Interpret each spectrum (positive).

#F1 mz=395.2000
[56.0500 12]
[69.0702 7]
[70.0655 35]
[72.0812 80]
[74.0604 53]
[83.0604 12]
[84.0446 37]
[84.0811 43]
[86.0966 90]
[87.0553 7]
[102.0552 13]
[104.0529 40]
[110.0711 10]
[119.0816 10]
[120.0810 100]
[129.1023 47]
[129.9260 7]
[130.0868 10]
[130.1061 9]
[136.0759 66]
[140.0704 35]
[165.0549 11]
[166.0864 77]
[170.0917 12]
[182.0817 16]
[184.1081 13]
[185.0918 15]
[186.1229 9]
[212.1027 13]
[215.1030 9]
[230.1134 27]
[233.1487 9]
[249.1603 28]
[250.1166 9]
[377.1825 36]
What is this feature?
Low-mass fragments fit 170.0917 C7H12N3O2+, 136.0759 C8H10NO+, 130.0868 C6H12NO2+, 120.0810 C8H10N+, 119.0816 C4H11N2O2+, 110.0711 C5H8N3+, 102.0552 C4H8NO2+, 87.0553 C3H7N2O+, 86.0966 C5H12N+, 84.0811 C5H10N+, 84.0446 C4H6NO+, 83.0604 C4H7N2+, 74.0604 C3H8NO+, 72.0812 C4H10N+, 70.0655 C4H8N+, 69.0702 C5H9+, 56.0500 C3H6N+. Possible markers: 136.0759 (tyrosine immonium), 120.0810 (phenylalanine immonium), 86.0966 (leucine or isoleucine immonium). Ranked ion formulas (unconfirmed): C20H31N2O4S+ 0.45. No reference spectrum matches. Eluted at 1.3 min.

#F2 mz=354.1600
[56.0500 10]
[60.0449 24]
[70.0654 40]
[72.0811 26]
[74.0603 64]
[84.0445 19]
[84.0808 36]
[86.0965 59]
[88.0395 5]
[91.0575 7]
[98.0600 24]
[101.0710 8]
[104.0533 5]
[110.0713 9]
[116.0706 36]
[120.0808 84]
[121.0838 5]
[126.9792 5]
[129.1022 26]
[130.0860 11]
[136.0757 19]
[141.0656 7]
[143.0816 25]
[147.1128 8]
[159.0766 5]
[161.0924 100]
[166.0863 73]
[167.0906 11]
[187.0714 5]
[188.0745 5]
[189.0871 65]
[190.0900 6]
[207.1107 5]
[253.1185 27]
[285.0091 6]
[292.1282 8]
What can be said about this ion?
Low-mass fragments fit 161.0924 C6H13N2O3+, 159.0766 C6H11N2O3+, 147.1128 C6H15N2O2+, 143.0816 C6H11N2O2+, 141.0656 C6H9N2O2+, 120.0808 C8H10N+, 116.0706 C5H10NO2+, 110.0713 C5H8N3+, 101.0710 C4H9N2O+, 88.0395 C3H6NO2+, 86.0965 C5H12N+, 84.0808 C5H10N+, 84.0445 C4H6NO+, 74.0603 C3H8NO+, 72.0811 C4H10N+, 70.0654 C4H8N+, 60.0449 C2H6NO+, 56.0500 C3H6N+. Possible markers: 120.0808 (phenylalanine immonium), 86.0965 (leucine or isoleucine immonium), 84.0808 (lysine or pipecolate immonium). No formula scored well. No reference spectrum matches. Eluted at 1.4 min.

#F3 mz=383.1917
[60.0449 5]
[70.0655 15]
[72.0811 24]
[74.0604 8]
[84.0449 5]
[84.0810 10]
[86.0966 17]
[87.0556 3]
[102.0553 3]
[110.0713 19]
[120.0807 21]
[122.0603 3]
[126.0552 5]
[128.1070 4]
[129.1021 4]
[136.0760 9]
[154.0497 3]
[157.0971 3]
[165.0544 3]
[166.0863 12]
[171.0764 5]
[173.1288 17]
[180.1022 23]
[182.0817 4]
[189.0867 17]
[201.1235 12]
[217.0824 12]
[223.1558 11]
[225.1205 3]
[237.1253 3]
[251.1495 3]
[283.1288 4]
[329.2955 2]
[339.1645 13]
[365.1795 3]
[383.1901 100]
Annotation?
Precursor loses C5H8O4 to 251.1495. Low-mass fragments fit 171.0764 C7H11N2O3+, 136.0760 C8H10NO+, 126.0552 C6H8NO2+, 122.0603 C7H8NO+, 120.0807 C8H10N+, 110.0713 C5H8N3+, 102.0553 C4H8NO2+, 87.0556 C3H7N2O+, 86.0966 C5H12N+, 84.0810 C5H10N+, 84.0449 C4H6NO+, 74.0604 C3H8NO+, 72.0811 C4H10N+, 70.0655 C4H8N+, 60.0449 C2H6NO+. Possible markers: 136.0760 (tyrosine immonium), 120.0807 (phenylalanine immonium), 110.0713 (histidine immonium). Ranked ion formulas (unconfirmed): C17H27N4O6+ 0.10. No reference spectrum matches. Eluted at 1.4 min.

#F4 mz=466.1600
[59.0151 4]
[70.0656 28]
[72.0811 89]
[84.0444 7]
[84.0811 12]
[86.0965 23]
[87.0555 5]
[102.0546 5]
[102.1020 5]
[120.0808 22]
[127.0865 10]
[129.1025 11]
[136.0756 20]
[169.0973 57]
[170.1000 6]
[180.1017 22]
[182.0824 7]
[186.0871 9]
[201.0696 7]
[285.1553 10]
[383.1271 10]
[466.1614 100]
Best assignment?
Low-mass fragments fit 129.1025 C6H13N2O+, 120.0808 C8H10N+, 102.1020 C4H12N3+, 102.0546 C4H8NO2+, 87.0555 C3H7N2O+, 86.0965 C5H12N+, 84.0811 C5H10N+, 84.0444 C4H6NO+, 72.0811 C4H10N+, 70.0656 C4H8N+. Possible markers: 120.0808 (phenylalanine immonium), 86.0965 (leucine or isoleucine immonium), 70.0656 (proline immonium). No formula scored well. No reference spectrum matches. Eluted at 1.4 min.

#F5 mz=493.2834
[70.0656 11] (C4H8N+)
[72.0812 8] (C4H10N+)
[74.9964 4]
[84.0807 7] (C5H10N+)
[86.0967 7] (C5H12N+)
[90.9772 4]
[98.0967 7] (C6H12N+)
[112.1124 27] (C7H14N+)
[129.1023 8] (C6H13N2O+)
[129.1389 24] (C7H17N2+)
[130.0493 5] (C5H8NO3+)
[155.1182 19] (C8H15N2O+)
[156.1208 4]
[198.1600 8] (C10H20N3O+)
[212.1756 6] (C11H22N3O+)
[221.8297 5]
[240.1706 8] (C12H22N3O2+)
[279.1323 5]
[493.2814 100] (C28H37N4O4+ (precursor))
Identity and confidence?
C28H37N4O4+; most likely C28H36N4O4 as [M+H]+. No structure assigned. Estimated probability 0.78. Eluted at 1.4 min.
Ranked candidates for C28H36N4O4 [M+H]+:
O=C1C2c3cc(ccc3OC2c2ccc(O)cc2)C2CC(O)=NCCCN1CCCCNCCCN2: 0.50
O=C1CC2NCCCNCCCCN(CCCN1)C(=O)C=Cc1ccc(O)c(c1)Oc1ccc2cc1: 0.08
O=C1CC2NCCCNCCCCN(CCCN1)C(=O)C1c3c(cccc32)OC1c1ccc(O)cc1: 0.04
other: 0.38

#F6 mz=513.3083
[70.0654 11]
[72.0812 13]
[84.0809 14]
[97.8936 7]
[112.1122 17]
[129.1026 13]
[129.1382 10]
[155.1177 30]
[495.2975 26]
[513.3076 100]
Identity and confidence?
Precursor loses H2O to 495.2975. Low-mass fragments fit 129.1382 C7H17N2+, 129.1026 C6H13N2O+, 112.1122 C7H14N+, 84.0809 C5H10N+, 72.0812 C4H10N+, 70.0654 C4H8N+. Possible markers: 84.0809 (lysine or pipecolate immonium), 70.0654 (proline immonium). Ranked ion formulas (unconfirmed): C28H41N4O5+ 0.20. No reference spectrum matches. Eluted at 1.4 min.

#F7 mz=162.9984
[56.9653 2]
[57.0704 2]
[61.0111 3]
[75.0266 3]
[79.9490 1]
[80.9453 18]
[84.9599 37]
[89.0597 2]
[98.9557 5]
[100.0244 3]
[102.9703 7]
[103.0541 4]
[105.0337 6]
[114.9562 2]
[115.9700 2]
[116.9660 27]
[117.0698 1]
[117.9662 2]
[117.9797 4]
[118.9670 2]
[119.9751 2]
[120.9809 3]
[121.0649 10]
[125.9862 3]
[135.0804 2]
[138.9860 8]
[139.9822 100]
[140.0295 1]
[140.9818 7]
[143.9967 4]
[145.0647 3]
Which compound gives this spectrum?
Reads as inorganic or metal-containing ion. Estimated probability 0.80. Eluted at 1.4 min.

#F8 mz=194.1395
[55.0548 16] (C4H7+)
[58.0657 6] (C3H8N+)
[59.0497 3]
[60.0561 8]
[70.0655 44] (C4H8N+)
[72.0811 100] (C4H10N+)
[73.0844 3]
[86.0965 31] (C5H12N+)
[89.0598 25] (C4H9O2+)
[93.0698 3]
[95.0855 3]
[107.0854 2]
[112.0868 7]
[115.0865 3]
[121.1011 3]
[132.1022 2]
[133.0859 7] (C6H13O3+)
[135.0441 18]
[135.0812 2]
[135.0912 2]
[136.0469 2]
[141.9702 6]
[142.9779 6]
[147.0636 7]
[149.0121 3]
[149.0600 3]
[149.0963 3]
[158.0925 2]
[163.0755 2]
[167.0706 3]
[170.9729 13]
[172.0442 2]
[175.1190 17]
[177.0910 6]
[177.1634 3]
[178.1228 10]
Annotation?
Best ion formula, uncertain: C8H20NO4+. This spectrum alone may not be enough to confirm it. Estimated probability 0.57. Eluted at 1.4 min.
Ranked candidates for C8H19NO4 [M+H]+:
2-[2-(2-hydroxyethoxy)ethyl-(2-hydroxyethyl)amino]ethanol, OCCOCCN(CCO)CCO: 0.09
2-[2-[2-(2-hydroxyethoxy)ethylamino]ethoxy]ethanol, OCCOCCNCCOCCO: 0.04
other: 0.87

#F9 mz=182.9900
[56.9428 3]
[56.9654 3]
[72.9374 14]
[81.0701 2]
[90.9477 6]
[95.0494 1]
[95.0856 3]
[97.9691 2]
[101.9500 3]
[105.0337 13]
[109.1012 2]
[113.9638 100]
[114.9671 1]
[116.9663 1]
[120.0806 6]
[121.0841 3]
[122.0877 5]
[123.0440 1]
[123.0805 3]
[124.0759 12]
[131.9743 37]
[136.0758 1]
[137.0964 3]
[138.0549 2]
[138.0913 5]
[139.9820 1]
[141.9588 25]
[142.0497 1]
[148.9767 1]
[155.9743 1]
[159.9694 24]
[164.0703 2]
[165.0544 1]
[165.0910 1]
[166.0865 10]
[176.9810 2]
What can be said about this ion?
Reads as inorganic or metal-containing ion. Estimated probability 0.80. Eluted at 1.4 min.

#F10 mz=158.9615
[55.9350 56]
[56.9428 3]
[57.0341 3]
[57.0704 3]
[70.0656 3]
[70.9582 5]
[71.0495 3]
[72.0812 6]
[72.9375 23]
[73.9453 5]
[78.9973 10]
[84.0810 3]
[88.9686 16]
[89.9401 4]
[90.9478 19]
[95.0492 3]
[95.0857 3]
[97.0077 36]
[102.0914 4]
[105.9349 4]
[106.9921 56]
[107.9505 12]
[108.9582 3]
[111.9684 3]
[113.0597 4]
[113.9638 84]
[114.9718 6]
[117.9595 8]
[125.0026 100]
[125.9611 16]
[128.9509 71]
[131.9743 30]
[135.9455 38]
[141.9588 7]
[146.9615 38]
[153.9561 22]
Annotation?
Reads as inorganic or metal-containing ion. Estimated probability 0.80. Eluted at 1.4 min.

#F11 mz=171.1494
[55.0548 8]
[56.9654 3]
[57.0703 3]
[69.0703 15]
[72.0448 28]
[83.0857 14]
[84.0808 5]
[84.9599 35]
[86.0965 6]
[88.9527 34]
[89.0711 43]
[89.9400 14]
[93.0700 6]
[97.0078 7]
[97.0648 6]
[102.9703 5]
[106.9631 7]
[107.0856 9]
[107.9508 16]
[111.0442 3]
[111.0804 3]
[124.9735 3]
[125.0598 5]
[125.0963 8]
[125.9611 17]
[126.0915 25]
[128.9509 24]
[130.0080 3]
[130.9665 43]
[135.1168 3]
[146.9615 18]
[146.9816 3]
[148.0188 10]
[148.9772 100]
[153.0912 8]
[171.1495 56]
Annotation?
Best ion formula, uncertain: C9H19N2O+. Some main peaks are unassigned, so the spectrum may be mixed. Eluted at 1.4 min.

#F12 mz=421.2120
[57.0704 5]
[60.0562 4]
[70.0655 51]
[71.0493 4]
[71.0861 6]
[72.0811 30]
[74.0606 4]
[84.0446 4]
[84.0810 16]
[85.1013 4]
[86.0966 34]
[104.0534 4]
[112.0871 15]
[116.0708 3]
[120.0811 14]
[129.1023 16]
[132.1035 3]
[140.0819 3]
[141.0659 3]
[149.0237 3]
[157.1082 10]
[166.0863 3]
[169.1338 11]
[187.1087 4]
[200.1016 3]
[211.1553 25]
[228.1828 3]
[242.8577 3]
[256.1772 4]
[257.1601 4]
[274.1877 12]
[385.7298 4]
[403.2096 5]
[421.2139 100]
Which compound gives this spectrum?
Low-mass fragments fit 157.1082 C6H13N4O+, 141.0659 C6H9N2O2+, 140.0819 C6H10N3O+, 120.0811 C8H10N+, 116.0708 C5H10NO2+, 86.0966 C5H12N+, 85.1013 C6H13+, 84.0810 C5H10N+, 84.0446 C4H6NO+, 74.0606 C3H8NO+, 72.0811 C4H10N+, 71.0861 C5H11+, 71.0493 C4H7O+, 70.0655 C4H8N+, 57.0704 C4H9+. Possible markers: 120.0811 (phenylalanine immonium), 86.0966 (leucine or isoleucine immonium), 84.0810 (lysine or pipecolate immonium). Ranked ion formulas (unconfirmed): C17H33N4O6S+ 0.09. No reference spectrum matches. Eluted at 1.4 min.

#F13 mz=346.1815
[55.0548 3]
[56.0501 5] (C3H6N+)
[60.0449 11] (C2H6NO+)
[61.0112 3]
[70.0655 68] (C4H8N+)
[72.0812 61] (C4H10N+)
[74.0604 10] (C3H8NO+)
[84.0447 11] (C4H6NO+)
[84.0809 31] (C5H10N+)
[86.0966 80] (C5H12N+)
[104.0530 20] (C4H10NS+)
[110.0715 18] (C5H8N3+)
[110.0966 9] (C7H12N+)
[115.0871 4] (C5H11N2O+)
[116.0707 100] (C5H10NO2+)
[117.0741 5]
[118.0860 3]
[120.0810 9] (C8H10N+)
[129.1023 42] (C6H13N2O+)
[130.0865 4]
[132.1018 6] (C6H14NO2+)
[136.0755 19] (C8H10NO+)
[143.0818 4]
[143.1182 9] (C7H15N2O+)
[147.1134 4] (C6H15N2O2+)
[155.1180 65] (C8H15N2O+)
[157.0975 4]
[158.1000 4]
[173.1292 10] (C8H17N2O2+)
[189.1234 4]
[199.1082 4]
[203.1215 60] (C9H19N2OS+)
[204.1252 3]
[215.0952 4]
[231.1167 17] (C10H19N2O2S+)
[247.1111 25] (C10H19N2O3S+)
Which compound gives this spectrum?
[M+H]+ of C15H27N3O4S; a weak lead is Val-Met-Pro, CSCCC(NC(=O)C(N)C(C)C)C(=O)N1CCCC1C(=O)O or something close to it. Class: Carboxylic acids and derivatives. Estimated probability 0.52. Eluted at 1.4 min.
Ranked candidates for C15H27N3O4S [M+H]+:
Val-Met-Pro, CSCCC(NC(=O)C(N)C(C)C)C(=O)N1CCCC1C(=O)O: 0.41
other: 0.59

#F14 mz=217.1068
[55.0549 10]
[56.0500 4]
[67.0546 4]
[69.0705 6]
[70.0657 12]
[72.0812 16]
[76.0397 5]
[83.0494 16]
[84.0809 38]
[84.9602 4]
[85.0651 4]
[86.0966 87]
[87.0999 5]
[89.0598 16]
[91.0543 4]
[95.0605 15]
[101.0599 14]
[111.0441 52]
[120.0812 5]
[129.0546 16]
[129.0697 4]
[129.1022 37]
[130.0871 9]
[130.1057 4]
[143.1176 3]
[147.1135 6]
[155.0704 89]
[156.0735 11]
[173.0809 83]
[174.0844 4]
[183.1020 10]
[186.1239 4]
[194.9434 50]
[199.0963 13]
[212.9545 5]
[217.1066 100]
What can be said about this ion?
Precursor loses H2O to 199.0963, C6H10O5 to 55.0549. Low-mass fragments fit 120.0812 C8H10N+, 101.0599 C5H9O2+, 95.0605 C5H7N2+, 89.0598 C4H9O2+, 86.0966 C5H12N+, 84.0809 C5H10N+, 83.0494 C5H7O+, 72.0812 C4H10N+, 70.0657 C4H8N+, 69.0705 C5H9+, 56.0500 C3H6N+, 55.0549 C4H7+. Possible markers: 89.0598 (polyethylene glycol unit), 86.0966 (leucine or isoleucine immonium), 84.0809 (lysine or pipecolate immonium). No formula scored well. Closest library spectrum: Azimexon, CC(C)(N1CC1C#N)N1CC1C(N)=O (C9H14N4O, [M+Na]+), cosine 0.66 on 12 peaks; too weak to name it. Eluted at 1.5 min.

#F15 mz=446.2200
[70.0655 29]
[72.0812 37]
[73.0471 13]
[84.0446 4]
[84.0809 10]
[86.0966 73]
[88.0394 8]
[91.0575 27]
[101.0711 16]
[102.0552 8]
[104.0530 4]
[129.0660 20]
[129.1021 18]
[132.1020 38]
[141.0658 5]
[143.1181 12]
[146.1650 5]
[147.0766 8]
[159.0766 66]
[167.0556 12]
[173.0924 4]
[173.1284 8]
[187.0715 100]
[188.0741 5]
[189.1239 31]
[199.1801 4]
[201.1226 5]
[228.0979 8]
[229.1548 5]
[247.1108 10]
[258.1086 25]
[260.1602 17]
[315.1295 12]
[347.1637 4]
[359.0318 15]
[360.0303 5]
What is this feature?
Low-mass fragments fit 159.0766 C6H11N2O3+, 147.0766 C5H11N2O3+, 143.1181 C7H15N2O+, 129.0660 C5H9N2O2+, 102.0552 C4H8NO2+, 101.0711 C4H9N2O+, 88.0394 C3H6NO2+, 86.0966 C5H12N+, 84.0809 C5H10N+, 72.0812 C4H10N+, 70.0655 C4H8N+. Possible markers: 86.0966 (leucine or isoleucine immonium), 70.0655 (proline immonium). No formula scored well. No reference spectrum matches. Eluted at 1.5 min.

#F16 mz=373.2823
[60.0449 4] (C2H6NO+)
[69.0701 2]
[70.0655 25] (C4H8N+)
[72.0812 21] (C4H10N+)
[73.0471 2]
[74.0604 6] (C3H8NO+)
[76.0218 5]
[84.0445 5] (C4H6NO+)
[84.0810 55] (C5H10N+)
[85.0844 2]
[86.0966 100] (C5H12N+)
[87.0558 2]
[87.0997 2]
[91.0576 8]
[101.1074 4] (C5H13N2+)
[102.0547 4] (C4H8NO2+)
[110.0715 14] (C5H8N3+)
[129.1023 87] (C6H13N2O+)
[130.0862 2]
[130.1057 3]
[136.0760 2]
[143.1179 5] (C7H15N2O+)
[147.1134 2]
[148.0606 5] (C5H10NO4+)
[171.1131 4] (C8H15N2O2+)
[187.1086 2]
[197.1643 10] (C11H21N2O+)
[199.1804 33] (C11H23N2O+)
[203.1385 5] (C9H19N2O3+)
[227.1757 11] (C12H23N2O2+)
[229.1542 14] (C11H21N2O3+)
[242.1870 6] (C12H24N3O2+)
[245.1860 2]
[247.1186 5]
[261.1447 2]
[373.2808 20] (C18H37N4O4+ (precursor))
What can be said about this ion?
C18H37N4O4+; most likely C18H36N4O4 as [M+H]+. No structure assigned. Class: Polypeptides. Estimated probability 0.97. Eluted at 1.5 min.
Ranked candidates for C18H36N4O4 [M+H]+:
Lys-Leu-Leu, CC(C)CC(NC(=O)C(CC(C)C)NC(=O)C(N)CCCCN)C(=O)O: 0.08
Lys-Leu-Ile, CCC(C)C(NC(=O)C(CC(C)C)NC(=O)C(N)CCCCN)C(=O)O: 0.04
Lys-Ile-Leu, CCC(C)C(NC(=O)C(N)CCCCN)C(=O)NC(CC(C)C)C(=O)O: 0.04
Lys-Ile-Ile, CCC(C)C(NC(=O)C(NC(=O)C(N)CCCCN)C(C)CC)C(=O)O: 0.04
other: 0.80

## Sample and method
Sample origin: Rattus norvegicus
Acquired on: Q Exactive
Study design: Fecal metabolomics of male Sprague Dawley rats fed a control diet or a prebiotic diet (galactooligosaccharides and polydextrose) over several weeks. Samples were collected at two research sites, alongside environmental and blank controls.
Sample: material: feces
Title: ONR RatStudy
